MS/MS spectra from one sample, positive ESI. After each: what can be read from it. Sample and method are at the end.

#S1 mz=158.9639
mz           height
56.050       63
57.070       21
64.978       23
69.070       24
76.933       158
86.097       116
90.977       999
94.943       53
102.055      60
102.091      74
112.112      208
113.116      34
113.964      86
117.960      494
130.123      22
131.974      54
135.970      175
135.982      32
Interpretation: Likely inorganic or metal-containing ion. Estimated probability 0.80. Elutes at 11.9 min.

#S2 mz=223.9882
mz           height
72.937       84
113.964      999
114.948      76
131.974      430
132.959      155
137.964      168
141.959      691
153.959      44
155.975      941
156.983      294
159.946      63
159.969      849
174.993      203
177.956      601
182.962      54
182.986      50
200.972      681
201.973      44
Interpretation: Likely inorganic or metal-containing ion. Estimated probability 0.80. Elutes at 11.9 min.

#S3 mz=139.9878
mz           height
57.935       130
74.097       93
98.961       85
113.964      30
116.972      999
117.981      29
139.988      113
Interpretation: Likely nickel adduct ion: NiC4H6N2+. Estimated probability 0.60. Elutes at 11.9 min.

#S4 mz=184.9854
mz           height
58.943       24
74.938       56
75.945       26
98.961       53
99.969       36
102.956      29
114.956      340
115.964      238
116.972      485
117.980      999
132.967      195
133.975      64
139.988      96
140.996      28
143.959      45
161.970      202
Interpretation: Likely inorganic or metal-containing ion. Estimated probability 0.80. Elutes at 11.9 min.

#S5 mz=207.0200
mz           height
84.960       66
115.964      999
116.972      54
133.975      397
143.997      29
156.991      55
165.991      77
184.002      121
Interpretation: Likely inorganic or metal-containing ion. A better scan would help confirm this. Estimated probability 0.78. Elutes at 11.9 min.

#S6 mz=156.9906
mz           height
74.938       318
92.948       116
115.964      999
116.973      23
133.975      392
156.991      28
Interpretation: Likely inorganic or metal-containing ion. Estimated probability 0.80. Elutes at 11.9 min.

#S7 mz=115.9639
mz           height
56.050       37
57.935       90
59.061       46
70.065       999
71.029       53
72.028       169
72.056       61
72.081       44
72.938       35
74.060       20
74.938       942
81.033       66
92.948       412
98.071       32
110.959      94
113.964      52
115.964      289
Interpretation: Likely nickel adduct ion: NiC2H4NO+. Estimated probability 0.77. Elutes at 11.9 min.

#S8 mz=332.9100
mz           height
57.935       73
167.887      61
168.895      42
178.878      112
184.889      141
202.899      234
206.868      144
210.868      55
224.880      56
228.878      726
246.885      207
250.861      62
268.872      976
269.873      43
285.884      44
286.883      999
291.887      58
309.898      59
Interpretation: Likely inorganic or metal-containing ion. Estimated probability 0.80. Elutes at 11.9 min.

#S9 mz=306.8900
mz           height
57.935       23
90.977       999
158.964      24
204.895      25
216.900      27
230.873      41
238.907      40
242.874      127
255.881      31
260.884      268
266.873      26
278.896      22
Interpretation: Likely inorganic or metal-containing ion. Estimated probability 0.80. Elutes at 11.9 min.

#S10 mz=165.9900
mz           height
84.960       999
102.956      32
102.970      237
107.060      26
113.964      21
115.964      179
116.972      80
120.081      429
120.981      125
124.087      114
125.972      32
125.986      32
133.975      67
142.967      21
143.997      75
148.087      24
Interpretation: Unassigned. Elutes at 11.9 min.

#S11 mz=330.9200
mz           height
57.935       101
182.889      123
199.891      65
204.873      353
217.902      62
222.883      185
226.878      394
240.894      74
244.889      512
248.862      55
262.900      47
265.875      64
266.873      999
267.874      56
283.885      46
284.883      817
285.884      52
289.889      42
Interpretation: Likely inorganic or metal-containing ion. Estimated probability 0.80. Elutes at 11.9 min.

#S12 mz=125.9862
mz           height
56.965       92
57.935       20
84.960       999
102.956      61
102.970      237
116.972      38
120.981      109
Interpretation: Likely calcium adduct ion: CaC3H4NO2+. Estimated probability 0.65. Elutes at 11.9 min.

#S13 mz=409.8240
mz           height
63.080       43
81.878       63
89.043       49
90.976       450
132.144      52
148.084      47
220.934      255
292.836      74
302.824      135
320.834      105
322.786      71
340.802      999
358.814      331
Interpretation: Likely inorganic or metal-containing ion. Estimated probability 0.65. Elutes at 11.9 min.

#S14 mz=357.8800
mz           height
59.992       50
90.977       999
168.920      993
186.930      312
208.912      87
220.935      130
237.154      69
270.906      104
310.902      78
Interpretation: Likely inorganic or metal-containing ion. Estimated probability 0.80. Elutes at 12.0 min.

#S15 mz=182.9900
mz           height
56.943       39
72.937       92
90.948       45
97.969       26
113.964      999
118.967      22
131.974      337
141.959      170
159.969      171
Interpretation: Likely inorganic or metal-containing ion. Estimated probability 0.80. Elutes at 12.0 min.

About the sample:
Species: Homo sapiens
Instrument: Q Exactive
Preparation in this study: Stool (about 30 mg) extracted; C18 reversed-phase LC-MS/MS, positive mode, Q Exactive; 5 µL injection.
This injection: material: feces; clinical group: inflammatory bowel disease; method: C18 reversed-phase, positive mode, Q Exactive
Study: SEED - Hyperbaric
Repository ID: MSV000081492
